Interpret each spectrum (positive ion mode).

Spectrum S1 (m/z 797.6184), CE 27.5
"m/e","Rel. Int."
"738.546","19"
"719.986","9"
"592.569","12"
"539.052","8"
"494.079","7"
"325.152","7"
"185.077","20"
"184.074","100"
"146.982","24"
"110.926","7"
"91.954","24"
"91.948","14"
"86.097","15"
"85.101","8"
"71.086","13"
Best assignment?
Ion formula probably C44H88NNaO7P+. Class: Glycerophospholipids. The selected precursor is its M+1 isotope peak. Estimated probability 0.69. tR 886 s.

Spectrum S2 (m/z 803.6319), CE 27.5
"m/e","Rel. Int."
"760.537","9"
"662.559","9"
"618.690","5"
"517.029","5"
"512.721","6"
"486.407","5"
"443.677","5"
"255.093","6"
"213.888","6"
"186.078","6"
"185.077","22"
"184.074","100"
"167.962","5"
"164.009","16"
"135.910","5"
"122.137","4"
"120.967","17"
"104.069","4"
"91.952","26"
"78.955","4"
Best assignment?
A weak lead: PC 37:1, C45H88NO8P, [M+H]+. The selected precursor is its M+1 isotope peak. Estimated probability 0.67. The spectrum may be mixed. tR 887 s.

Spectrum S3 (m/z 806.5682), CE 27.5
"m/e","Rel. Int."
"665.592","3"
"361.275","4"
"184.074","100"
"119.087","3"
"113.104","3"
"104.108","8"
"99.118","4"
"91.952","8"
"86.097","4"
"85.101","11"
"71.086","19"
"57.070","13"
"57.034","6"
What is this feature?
Ion formula probably C46H81NO8P+. Class: Glycerophospholipids. Estimated probability 0.83. The spectrum may be mixed. tR 887 s.
Assigned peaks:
  57.034 = C3H5O+
  57.070 = C4H9+
  71.086 = C5H11+
  85.101 = C6H13+
  86.097 = C5H12N+
  99.118 = C7H15+
  104.108 = C5H14NO+
  184.074 = C5H15NO4P+

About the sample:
Source: Mus musculus
Instrument: Thermo Q Exactive Orbitrap
Treatment: dimethyl fumarate
Material: blood plasma
Medium: high-fat diet
Sample: diet: HFD; sample source: Plasma; chromatography: Reversed phase; Thermo Acclaim C30 (150 x 2.1mm,3um)
Study: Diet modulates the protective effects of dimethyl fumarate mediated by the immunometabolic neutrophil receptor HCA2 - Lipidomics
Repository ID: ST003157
